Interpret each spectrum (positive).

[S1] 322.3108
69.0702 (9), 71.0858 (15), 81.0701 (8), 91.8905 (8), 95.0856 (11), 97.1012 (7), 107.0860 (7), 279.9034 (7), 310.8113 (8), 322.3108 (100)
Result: Ion formula probably C21H40NO+. Observed at 7.1 min.
Peak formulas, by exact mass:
- 322.3108 = precursor
- 107.0860 = C8H11+
- 97.1012 = C7H13+
- 95.0856 = C7H11+
- 81.0701 = C6H9+
- 71.0858 = C5H11+
- 69.0702 = C5H9+

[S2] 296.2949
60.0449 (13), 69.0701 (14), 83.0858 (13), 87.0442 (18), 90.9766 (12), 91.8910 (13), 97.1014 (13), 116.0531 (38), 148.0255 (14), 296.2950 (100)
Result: Ion formula probably C19H38NO+. The call may need more than this one scan. Observed at 7.1 min.

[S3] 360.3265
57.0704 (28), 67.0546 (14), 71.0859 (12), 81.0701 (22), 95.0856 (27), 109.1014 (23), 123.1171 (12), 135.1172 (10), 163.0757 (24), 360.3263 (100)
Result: Ion formula probably C24H42NO+. Observed at 7.2 min.
Peak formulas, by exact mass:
- 360.3263 = precursor
- 135.1172 = C10H15+
- 123.1171 = C9H15+
- 109.1014 = C8H13+
- 95.0856 = C7H11+
- 81.0701 = C6H9+
- 71.0859 = C5H11+
- 67.0546 = C5H7+
- 57.0704 = C4H9+

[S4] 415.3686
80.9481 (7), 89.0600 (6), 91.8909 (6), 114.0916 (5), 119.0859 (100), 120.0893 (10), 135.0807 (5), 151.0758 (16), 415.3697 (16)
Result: Ion formula probably C27H47N2O+. Observed at 7.2 min.
Peak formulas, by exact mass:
- 415.3697 = precursor
- 135.0807 = C9H11O+
- 119.0859 = C9H11+
- 114.0916 = C6H12NO+
Ranked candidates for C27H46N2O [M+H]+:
- CC1CCC2(NC1)OC1CC3C4CCC5CC(N)CCC5(C)C4CCC3(C)C1C2C (0.16)
- CC1CC(O)C2C(C)C3C(CC4C5CCC6CC(N)CCC6(C)C5CCC43C)N2C1 (0.12)
- something else (0.72)

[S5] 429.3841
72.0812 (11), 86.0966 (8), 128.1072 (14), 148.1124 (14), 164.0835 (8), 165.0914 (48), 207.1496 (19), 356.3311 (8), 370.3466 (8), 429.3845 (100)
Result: Small ions: 148.1124 C10H14N+, 128.1072 C7H14NO+, 86.0966 C5H12N+, 72.0812 C4H10N+. Often a marker: 86.0966 (leucine or isoleucine immonium); isomers are possible. No confident formula. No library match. Observed at 7.3 min.

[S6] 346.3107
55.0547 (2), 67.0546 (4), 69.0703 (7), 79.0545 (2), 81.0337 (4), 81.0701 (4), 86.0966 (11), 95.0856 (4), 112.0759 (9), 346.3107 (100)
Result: Ion C23H40NO+, likely [M+H]+ of C23H39NO; structure open. Likely class: Piperidines. Observed at 7.3 min.
Peak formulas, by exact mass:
- 346.3107 = precursor
- 112.0759 = C6H10NO+
- 95.0856 = C7H11+
- 86.0966 = C5H12N+
- 81.0701 = C6H9+
- 81.0337 = C5H5O+
- 79.0545 = C6H7+
- 69.0703 = C5H9+
- 67.0546 = C5H7+
- 55.0547 = C4H7+

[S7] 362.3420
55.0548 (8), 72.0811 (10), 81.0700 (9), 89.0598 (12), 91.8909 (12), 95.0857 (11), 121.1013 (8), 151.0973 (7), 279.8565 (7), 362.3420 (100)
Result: Ion C24H44NO+, likely [M+H]+ of C24H43NO; structure open. Observed at 7.7 min.

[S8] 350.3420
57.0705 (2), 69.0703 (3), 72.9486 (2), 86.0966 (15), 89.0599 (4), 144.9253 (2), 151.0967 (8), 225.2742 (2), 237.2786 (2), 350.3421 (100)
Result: Ion formula probably C23H44NO+. Observed at 7.9 min.

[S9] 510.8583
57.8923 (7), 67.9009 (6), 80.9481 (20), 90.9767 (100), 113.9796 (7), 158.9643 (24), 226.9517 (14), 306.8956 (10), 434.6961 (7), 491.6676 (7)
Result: Likely inorganic or metal-containing ion. Observed at 8.3 min.

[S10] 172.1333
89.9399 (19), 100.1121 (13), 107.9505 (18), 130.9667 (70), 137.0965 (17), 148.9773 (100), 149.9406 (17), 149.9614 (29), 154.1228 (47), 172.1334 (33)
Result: Composition C9H18NO2+; not identified further. Much of the strong signal is not assigned to this ion. Observed at 8.9 min.

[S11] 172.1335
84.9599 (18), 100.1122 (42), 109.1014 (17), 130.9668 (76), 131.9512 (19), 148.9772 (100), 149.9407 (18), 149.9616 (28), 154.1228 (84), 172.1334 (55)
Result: Composition C9H18NO2+; not identified further. Much of the strong signal is not assigned to this ion. Observed at 9.3 min.

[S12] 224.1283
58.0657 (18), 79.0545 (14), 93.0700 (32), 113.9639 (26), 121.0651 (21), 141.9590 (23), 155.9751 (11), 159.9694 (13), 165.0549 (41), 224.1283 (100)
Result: Ion formula probably C12H18NO3+. Observed at 9.8 min.
Peak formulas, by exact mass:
- 224.1283 = precursor
- 165.0549 = C9H9O3+ loss of C3H9N
- 121.0651 = C8H9O+ loss of C4H9NO2
- 93.0700 = C7H9+ loss of C5H9NO3
- 79.0545 = C6H7+ loss of C6H11NO3
- 58.0657 = C3H8N+ loss of C9H10O3

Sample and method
Sample origin: Homo sapiens
MS platform: Q Exactive
Study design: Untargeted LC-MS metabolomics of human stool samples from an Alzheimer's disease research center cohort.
Material: stool
Project: U19 Stanford ADRC Samples
